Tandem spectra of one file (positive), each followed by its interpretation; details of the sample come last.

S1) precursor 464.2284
403.1746, 76 = C22H27O7+ loss of C2H7NO
373.1651, 20
317.1017, 165 = C17H17O6+
303.0873, 78 = C16H15O6+
251.1280, 39
237.1477, 28
221.1171, 71 = C13H17O3+
165.0548, 50 = C9H9O3+
145.0495, 42 = C6H9O4+
135.1164, 28
87.0810, 999 = C5H11O+
85.0291, 25
57.0706, 111 = C4H9+
55.0550, 29
Ion formula probably C24H34NO8+. Estimated probability 0.78. It comes off at 4.3 min.

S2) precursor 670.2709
341.1378, 227 = C20H21O5+
323.1277, 251 = C20H19O4+
311.1274, 999 = C19H19O4+
292.1089, 26
291.1003, 69 = C19H15O3+
279.1013, 248 = C18H15O3+
251.1061, 90 = C17H15O2+
247.0762, 24
217.0861, 27
199.0752, 60 = C13H11O2+
187.0752, 119 = C12H11O2+
175.0752, 316 = C11H11O2+
161.0598, 117 = C10H9O2+
137.0597, 808 = C8H9O2+
Tentatively COc1cc(C2Oc3c(OC)cc(C=CCOC4OC(CO)C(O)C(O)C4OC4OCC(O)(CO)C4O)cc3C2CO)ccc1O or a related isomer (C31H40O15, [M+NH4]+). Estimated probability 0.52. It comes off at 4.6 min.
Structure candidates for C31H40O15 [M+NH4]+, most likely first: 30% COc1cc(C2Oc3c(OC)cc(C=CCO)cc3C2CO)ccc1OC1OC(CO)C(O)C(O)C1OC1OCC(O)(CO)C1O; 9% COc1cc(C2Oc3c(OC)cc(C=CCOC4OC(CO)C(O)C(O)C4OC4OCC(O)(CO)C4O)cc3C2CO)ccc1O; 5% COc1cc(C2Oc3c(OC)cc(C=CCOC4OC(COC5OCC(O)(CO)C5O)C(O)C(O)C4O)cc3C2CO)ccc1O; 56% other

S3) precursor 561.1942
561.1944, 999 = C26H34NaO12+ precursor
409.0915, 11
393.0954, 7
383.1465, 75 = C20H24NaO6+
381.2600, 13
381.1303, 92 = C20H22NaO6+
364.1116, 22
321.1106, 12
229.0835, 7
219.0627, 100 = C10H12NaO4+
218.0544, 11
203.0525, 84 = C6H12NaO6+
186.0646, 7
185.0573, 330 = C10H10NaO2+
163.0754, 133 = C10H11O2+
161.0597, 66 = C10H9O2+
139.0386, 11
137.0597, 9
131.0493, 191 = C9H7O+
123.0439, 12
103.0545, 7
Tentatively COc1cc(C(O)C(CO)Oc2ccc(C=CCOC3OC(CO)C(O)C(O)C3O)cc2OC)ccc1O or a related isomer (C26H34O12, [M+Na]+). Estimated probability 0.51. It comes off at 4.0 min.
Structure candidates for C26H34O12 [M+Na]+, most likely first: 14% COc1cc(C(O)C(CO)Oc2ccc(C=CCOC3OC(CO)C(O)C(O)C3O)cc2OC)ccc1O; 5% COc1cc(C(OC2OC(CO)C(O)C(O)C2O)C(CO)Oc2ccc(C=CCO)cc2OC)ccc1O; 81% other

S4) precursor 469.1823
451.1707, 207 = C21H27N2O9+ loss of H2O
433.1606, 231 = C21H25N2O8+ loss of 2 H2O
415.1498, 258 = C21H23N2O7+ loss of 3 H2O
397.1394, 140 = C21H21N2O6+ loss of H8O4
389.1705, 84 = C20H25N2O6+ loss of CH4O4
371.1586, 48
349.1396, 160 = C17H21N2O6+
331.1287, 175 = C17H19N2O5+
325.1392, 858 = C15H21N2O6+
307.1287, 999 = C15H19N2O5+
289.1182, 186 = C15H17N2O4+
271.1069, 39
191.0814, 611 = C10H11N2O2+
175.0861, 49 = C10H11N2O+
127.0391, 55 = C6H7O3+
117.0548, 37
109.0287, 70 = C6H5O2+
103.0394, 21
99.0445, 50 = C5H7O2+
83.0497, 51 = C5H7O+
81.0341, 144 = C5H5O+
Ion formula probably C21H29N2O10+. Estimated probability 0.85. It comes off at 4.5 min.

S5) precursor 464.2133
285.1331, 411 = C14H21O6+
267.1224, 53 = C14H19O5+
211.0964, 999 = C11H15O4+
209.0808, 105 = C11H13O4+
196.0730, 225 = C10H12O4+•
193.0860, 759 = C11H13O3+
179.0704, 35
178.0627, 34
168.0774, 35
161.0596, 232 = C10H9O2+
151.0753, 26
149.0601, 37
85.0288, 24
Tentatively COc1cc(C=CCO)cc(OC)c1OC(CO)COC1OC(CO)C(O)C(O)C1O or a related isomer (C20H30O11, [M+NH4]+). Estimated probability 0.51. It comes off at 3.8 min.
Structure candidates for C20H30O11 [M+NH4]+, most likely first: 39% COc1cc(C=CCO)cc(OC)c1OC(CO)COC1OC(CO)C(O)C(O)C1O; 61% other

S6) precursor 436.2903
373.2217, 56 = C19H33O7+ loss of C2H9NO
355.2095, 27
337.1996, 68 = C19H29O5+ loss of C2H13NO3
235.1683, 42 = C15H23O2+
229.1797, 82 = C13H25O3+
217.1589, 67 = C15H21O+
211.1691, 999 = C13H23O2+
193.1586, 885 = C13H21O+
175.1484, 119 = C13H19+
171.1378, 83 = C10H19O2+
155.1064, 215 = C9H15O2+
153.1274, 123 = C10H17O+
137.0964, 112 = C9H13O+
135.1166, 87 = C10H15+
133.1018, 28
127.1120, 30
121.1017, 28
119.0856, 28
109.1014, 333 = C8H13+
99.0810, 149 = C6H11O+
95.0860, 28
95.0494, 93 = C6H7O+
Ion formula probably C21H42NO8+. Estimated probability 0.51. It comes off at 3.9 min.

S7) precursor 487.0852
487.0845, 999 = C21H20NaO12+ precursor
325.0316, 161 = C15H10NaO7+
324.0237, 51 = C15H9NaO7+•
271.2426, 20
189.1638, 12
185.0420, 260 = C6H10NaO5+
175.1483, 10
163.1485, 12
161.1323, 11
155.1069, 9
149.1322, 17
147.1169, 14 = C11H15+
135.1167, 14 = C10H15+
133.1012, 13 = C10H13+
123.1168, 15 = C9H15+
121.1014, 16 = C9H13+
119.0858, 10
109.1014, 28 = C8H13+
107.0859, 12 = C8H11+
95.0860, 27 = C7H11+
85.0289, 13 = C4H5O2+
81.0705, 21 = C6H9+
Tentatively Hyperoside, O=c1c(OC2OC(CO)C(O)C(O)C2O)c(-c2ccc(O)c(O)c2)oc2cc(O)cc(O)c12 or a related isomer (C21H20O12, [M+Na]+). Estimated probability 0.61. It comes off at 4.5 min.
Structure candidates for C21H20O12 [M+Na]+, most likely first: 61% Hyperoside, O=c1c(OC2OC(CO)C(O)C(O)C2O)c(-c2ccc(O)c(O)c2)oc2cc(O)cc(O)c12; 8% Isoquercitroside, O=c1c(OC2OC(C(O)CO)C(O)C2O)c(-c2ccc(O)c(O)c2)oc2cc(O)cc(O)c12; 31% other

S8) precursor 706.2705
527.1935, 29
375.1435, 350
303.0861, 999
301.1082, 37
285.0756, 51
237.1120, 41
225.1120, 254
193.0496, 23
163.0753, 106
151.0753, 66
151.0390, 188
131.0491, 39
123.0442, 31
Formula candidates: C34H44NO15+ (100% of fragment height). If right, neutral C34H40O15, [M+NH4]+. Assuming C34H44NO15+: fragments: 375.1435 C20H23O7+, 303.0861 C16H15O6+, 285.0756 C16H13O5+, 237.1120 C13H17O4+, 225.1120 C12H17O4+, 163.0753 C10H11O2+, 151.0753 C9H11O2+, 151.0390 C8H7O3+. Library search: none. It comes off at 4.6 min.

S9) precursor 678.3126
509.2415, 46
481.2248, 47
394.4065, 38
359.1866, 41 = C21H27O5+
347.1847, 999 = C20H27O5+
330.3998, 38
329.1722, 41
299.0914, 669 = C17H15O5+
264.7233, 35
252.0728, 27
233.2583, 39
231.2576, 30
222.0636, 31
209.1530, 199 = C13H21O2+
207.0646, 192 = C11H11O4+
191.1432, 99 = C13H19O+
177.0542, 168 = C10H9O3+
165.0549, 30
139.0389, 227 = C7H7O3+
123.1175, 46 = C9H15+
123.0445, 34
85.0000, 28
Ion formula probably C34H48NO13+. Estimated probability 0.61. It comes off at 4.6 min.

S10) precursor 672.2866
463.1974, 25
409.1671, 22
343.1543, 120 = C20H23O5+
331.1538, 999 = C19H23O5+
313.1429, 218 = C19H21O4+
311.1276, 42 = C19H19O4+
287.1276, 241 = C17H19O4+
285.1109, 26
255.1019, 28
249.1122, 26
221.1173, 49 = C13H17O3+
189.0909, 52 = C12H13O2+
177.0915, 100 = C11H13O2+
175.0756, 24
163.0751, 76 = C10H11O2+
161.0596, 21
151.0755, 147 = C9H11O2+
137.0595, 63 = C8H9O2+
133.0498, 76 = C5H9O4+
115.0391, 88 = C5H7O3+
97.0286, 42 = C5H5O2+
87.0447, 36
Tentatively COc1cc(C2Oc3c(OC)cc(CCCO)cc3C2COC2OC(COC3OCC(O)(CO)C3O)C(O)C(O)C2O)ccc1O or a related isomer (C31H42O15, [M+NH4]+). Estimated probability 0.52. It comes off at 4.5 min.
Structure candidates for C31H42O15 [M+NH4]+, most likely first: 14% COc1cc(C2Oc3c(OC)cc(CCCO)cc3C2COC2OC(COC3OCC(O)(CO)C3O)C(O)C(O)C2O)ccc1O; 4% COc1cc(C2Oc3c(OC)cc(CCCO)cc3C2CO)ccc1OC1OC(COC2OCC(O)(CO)C2O)C(O)C(O)C1O; 82% other

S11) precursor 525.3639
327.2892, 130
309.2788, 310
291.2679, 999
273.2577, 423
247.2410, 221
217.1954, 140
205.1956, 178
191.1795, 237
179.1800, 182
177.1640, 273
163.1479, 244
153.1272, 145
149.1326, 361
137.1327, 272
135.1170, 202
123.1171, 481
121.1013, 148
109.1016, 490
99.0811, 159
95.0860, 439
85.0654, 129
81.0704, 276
Fragments with one fitting formula: 163.1479 C12H19+, 149.1326 C11H17+, 137.1327 C10H17+, 135.1170 C10H15+, 123.1171 C9H15+, 121.1013 C9H13+, 109.1016 C8H13+, 99.0811 C6H11O+, 95.0860 C7H11+, 85.0654 C5H9O+, 81.0704 C6H9+. Formula candidates: C27H49N4O6+ (100% of fragment height). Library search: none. It comes off at 4.4 min.

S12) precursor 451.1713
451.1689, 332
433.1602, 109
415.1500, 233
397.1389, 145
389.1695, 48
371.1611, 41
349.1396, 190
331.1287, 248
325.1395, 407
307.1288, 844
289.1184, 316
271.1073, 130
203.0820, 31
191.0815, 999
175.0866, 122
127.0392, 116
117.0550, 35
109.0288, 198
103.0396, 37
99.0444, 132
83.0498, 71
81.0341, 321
Losses from the precursor: 2 H2O to 415.1500, 3 H2O to 397.1389, C6H10O5 to 289.1184, C6H12O6 to 271.1073. Formula candidates: C21H27N2O9+ (100% of fragment height). If right, neutral C21H26N2O9, [M+H]+. Assuming C21H27N2O9+: fragments: 433.1602 C21H25N2O8+, 415.1500 C21H23N2O7+, 397.1389 C21H21N2O6+, 389.1695 C20H25N2O6+, 371.1611 C20H23N2O5+, 349.1396 C17H21N2O6+, 331.1287 C17H19N2O5+, 325.1395 C15H21N2O6+, 307.1288 C15H19N2O5+, 289.1184 C15H17N2O4+, 271.1073 C15H15N2O3+, 191.0815 C10H11N2O2+, 175.0866 C10H11N2O+, 127.0392 C6H7O3+, 109.0288 C6H5O2+, 99.0444 C5H7O2+, 83.0498 C5H7O+, 81.0341 C5H5O+. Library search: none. It comes off at 4.5 min.

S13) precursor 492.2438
285.1329, 637 = C14H21O6+
267.1230, 51 = C14H19O5+
211.0964, 999 = C11H15O4+
209.0810, 75 = C11H13O4+
196.0727, 125 = C10H12O4+•
193.0858, 654 = C11H13O3+
187.0756, 21
179.0704, 29
178.0622, 25
163.0751, 174 = C10H11O2+
161.0600, 215 = C10H9O2+
158.1176, 31
151.0752, 34
149.0591, 36
131.0491, 223 = C9H7O+
119.0491, 21
104.9293, 22
93.0936, 22
Ion formula probably C22H38NO11+. This ion alone may not settle the call. Estimated probability 0.60. It comes off at 3.8 min.

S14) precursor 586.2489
353.1391, 51
341.1382, 172
309.1123, 56 = C19H17O4+
217.0863, 122 = C13H13O3+
209.0808, 999 = C11H13O4+
207.0657, 55 = C11H11O4+
195.0656, 75 = C10H11O4+
192.0780, 59
191.0703, 105 = C11H11O3+
187.0753, 359 = C12H11O2+
181.0858, 173 = C10H13O3+
179.0702, 546 = C10H11O3+
177.0546, 195 = C10H9O3+
167.0702, 211 = C9H11O3+
163.0753, 759 = C10H11O2+
163.0391, 81 = C9H7O3+
161.0596, 556 = C10H9O2+
153.0911, 50 = C9H13O2+
151.0754, 230 = C9H11O2+
149.0595, 136 = C9H9O2+
131.0492, 561 = C9H7O+
119.0495, 66 = C8H7O+
Tentatively COc1cc(C=CCO)ccc1OC(CO)C(OC1OC(CO)C(O)C(O)C1O)c1cc(OC)c(O)c(OC)c1 or a related isomer (C27H36O13, [M+NH4]+). Estimated probability 0.52. It comes off at 3.9 min.
Structure candidates for C27H36O13 [M+NH4]+, most likely first: 15% COc1cc(C=CCO)ccc1OC(CO)C(OC1OC(CO)C(O)C(O)C1O)c1cc(OC)c(O)c(OC)c1; 7% COc1cc(C=CCO)ccc1OC(CO)C(O)c1cc(OC)c(OC2OC(CO)C(O)C(O)C2O)c(OC)c1; 4% Guaiacylglycerol beta-sinapyl ether 7-O-glucoside, COc1cc(C(OC2OC(CO)C(O)C(O)C2O)C(CO)Oc2c(OC)cc(C=CCO)cc2OC)ccc1O; 3% Citrusin B, COc1cc(C(O)C(CO)Oc2c(OC)cc(C=CCO)cc2OC)ccc1OC1OC(CO)C(O)C(O)C1O; 71% other

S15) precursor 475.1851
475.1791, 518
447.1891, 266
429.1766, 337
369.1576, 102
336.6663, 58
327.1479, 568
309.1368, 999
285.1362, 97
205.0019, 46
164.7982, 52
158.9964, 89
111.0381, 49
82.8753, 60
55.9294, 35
Losses from the precursor: CO to 447.1891. Formula candidates: C20H32N2O9P+ (78% of fragment height). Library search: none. It comes off at 3.8 min.

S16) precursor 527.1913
375.1429, 179 = C20H23O7+
303.0861, 999 = C16H15O6+
301.1067, 79 = C17H17O5+
285.0752, 137 = C16H13O5+
225.1120, 313 = C12H17O4+
193.0494, 77 = C10H9O4+
181.0497, 27
177.0548, 39
165.0546, 33
163.0754, 84 = C10H11O2+
163.0389, 37
153.0545, 69 = C8H9O3+
151.0753, 219 = C9H11O2+
151.0389, 395 = C8H7O3+
139.0386, 26
137.0598, 52 = C8H9O2+
135.0439, 23
131.0494, 36
123.0442, 116 = C7H7O2+
Ion formula probably C28H31O10+. Estimated probability 0.59. It comes off at 4.6 min.
Structure candidates for C28H30O10 [M+H]+, most likely first: 19% Pilosanol B, COc1c(C)c(O)c(Cc2c(O)cc(O)c3c2OC(c2ccc(O)c(O)c2)C(O)C3)c(O)c1C(=O)C(C)C; 13% COc1c(C)c(O)c(Cc2c(O)cc3c(c2O)CC(O)C(c2ccc(O)c(O)c2)O3)c(O)c1C(=O)C(C)C; 12% CCCC(=O)c1c(O)c(Cc2c(O)cc3c(c2O)CC(O)C(c2ccc(O)c(O)c2)O3)c(O)c(C)c1OC; 12% Pilosanol C, CCCC(=O)c1c(O)c(Cc2c(O)cc(O)c3c2OC(c2ccc(O)c(O)c2)C(O)C3)c(O)c(C)c1OC; 44% other

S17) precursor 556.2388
341.1379, 94
323.1273, 97
311.1274, 631
291.1014, 92 = C19H15O3+
279.1015, 168 = C18H15O3+
217.0857, 106 = C13H13O3+
187.0752, 236 = C12H11O2+
179.0701, 999 = C10H11O3+
177.1638, 86 = C13H21+
177.0543, 62 = C10H9O3+
175.0753, 188 = C11H11O2+
165.0545, 183 = C9H9O3+
163.0752, 523 = C10H11O2+
161.0596, 938 = C10H9O2+
151.0753, 300 = C9H11O2+
147.0439, 134 = C9H7O2+
145.0495, 72 = C6H9O4+
137.0597, 519 = C8H9O2+
133.0284, 142 = C8H5O2+
131.0491, 365 = C9H7O+
119.0493, 105 = C8H7O+
85.0289, 60 = C4H5O2+
Tentatively COc1cc(C(OC2OC(CO)C(O)C(O)C2O)C(CO)Oc2ccc(C=CCO)cc2OC)ccc1O or a related isomer (C26H34O12, [M+NH4]+). Estimated probability 0.53. It comes off at 4.0 min.
Structure candidates for C26H34O12 [M+NH4]+, most likely first: 30% Citrusin A, COc1cc(C=CCO)ccc1OC(CO)C(O)c1ccc(OC2OC(CO)C(O)C(O)C2O)c(OC)c1; 13% COc1ccc(C(OC2OC(CO)C(O)C(O)C2O)C(CO)Oc2ccc(C=CCO)cc2OC)cc1O; 11% COc1cc(C(OC2OC(CO)C(O)C(O)C2O)C(CO)Oc2ccc(C=CCO)cc2OC)ccc1O; 7% COc1cc(C(O)C(CO)Oc2ccc(C=CCOC3OC(CO)C(O)C(O)C3O)cc2OC)ccc1O; 7% COc1cc(C(O)C(COC2OC(CO)C(O)C(O)C2O)Oc2ccc(C=CCO)cc2OC)ccc1O; 32% other

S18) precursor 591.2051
591.2042, 999 = C27H36NaO13+ precursor
534.1691, 9
439.0639, 14
413.1568, 39 = C21H26NaO7+
411.1424, 51 = C21H24NaO7+
407.1351, 10
395.1303, 10
394.1232, 267 = C17H23NaO9+•
365.1188, 10
219.0631, 39 = C10H12NaO4+
216.0754, 18
215.0677, 262 = C11H12NaO3+
203.0524, 23 = C6H12NaO6+
201.0527, 13 = C10H10NaO3+
201.0357, 10
193.0860, 79 = C11H13O3+
191.0699, 14 = C11H11O3+
185.0571, 26 = C10H10NaO2+
184.0490, 21
161.0597, 96 = C10H9O2+
139.0386, 13 = C7H7O3+
133.0652, 12 = C9H9O+
Tentatively COc1cc(C(O)C(CO)Oc2c(OC)cc(C=CCOC3OC(CO)C(O)C(O)C3O)cc2OC)ccc1O or a related isomer (C27H36O13, [M+Na]+). Estimated probability 0.52. It comes off at 4.3 min.
Structure candidates for C27H36O13 [M+Na]+, most likely first: 32% COc1cc(C(O)C(CO)Oc2c(OC)cc(C=CCOC3OC(CO)C(O)C(O)C3O)cc2OC)ccc1O; 68% other

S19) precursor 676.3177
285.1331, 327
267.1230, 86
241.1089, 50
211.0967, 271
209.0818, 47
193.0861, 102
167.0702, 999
Formula candidates: C31H50NO15+ (100% of fragment height). If right, neutral C31H46O15, [M+NH4]+. Assuming C31H50NO15+: fragment formulas: 285.1331 C14H21O6+, 267.1230 C14H19O5+, 211.0967 C11H15O4+, 209.0818 C11H13O4+, 193.0861 C11H13O3+, 167.0702 C9H11O3+. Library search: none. It comes off at 4.7 min.

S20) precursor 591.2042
591.2045, 999 = C27H36NaO13+ precursor
413.1581, 95
411.1417, 57 = C21H24NaO7+
389.7445, 45
340.1081, 33
336.7094, 44
283.0632, 39 = C7H16NaO10+
249.0732, 60 = C11H14NaO5+
248.0651, 52 = C11H13NaO5+•
203.0524, 59 = C6H12NaO6+
185.0573, 221 = C10H10NaO2+
176.0444, 59 = C8H9NaO3+•
163.0757, 55 = C10H11O2+
151.0389, 47 = C8H7O3+
139.0390, 124 = C7H7O3+
131.0491, 117 = C9H7O+
123.0443, 113 = C7H7O2+
106.1078, 30
61.9918, 25
Ion formula probably C27H36NaO13+. Estimated probability 0.81. It comes off at 3.9 min.

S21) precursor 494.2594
445.2076, 45 = C21H33O10+ loss of CH7NO
287.1805, 56
287.1488, 823 = C14H23O6+
287.1176, 60
236.8986, 30
213.1121, 999 = C11H17O4+
211.0962, 51 = C11H15O4+
195.1014, 178 = C11H15O3+
190.0498, 31
167.0703, 194 = C9H11O3+
163.0755, 131 = C10H11O2+
140.8601, 30
129.9281, 27
C22H40NO11+; most likely C22H36O11 as [M+NH4]+. No structure assigned. Estimated probability 0.76. It comes off at 3.8 min.

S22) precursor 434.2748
273.0758, 279
227.1642, 176 = C13H23O3+
209.1535, 999 = C13H21O2+
191.1430, 287 = C13H19O+
173.1321, 40
163.1483, 63 = C12H19+
162.0761, 103 = C6H12NO4+
151.1119, 38
149.1322, 47 = C11H17+
149.0963, 127 = C10H13O+
145.0497, 60 = C6H9O4+
144.0654, 42
139.0390, 53 = C7H7O3+
135.0806, 31
133.1012, 29
123.0442, 408 = C7H7O2+
121.1013, 42 = C9H13+
120.0656, 77
116.0709, 38
101.0603, 31
99.0811, 70 = C6H11O+
85.0289, 41 = C4H5O2+
Ion formula probably C21H40NO8+. Estimated probability 0.69. It comes off at 4.2 min.

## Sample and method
Organism or sample type: Ephedra viridis
Acquired on: Orbitrap Fusion
Study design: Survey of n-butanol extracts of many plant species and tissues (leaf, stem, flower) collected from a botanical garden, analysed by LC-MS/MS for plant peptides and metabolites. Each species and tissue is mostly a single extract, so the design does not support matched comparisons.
Setting: botanical garden, adult live plants
Material: leaf
Title: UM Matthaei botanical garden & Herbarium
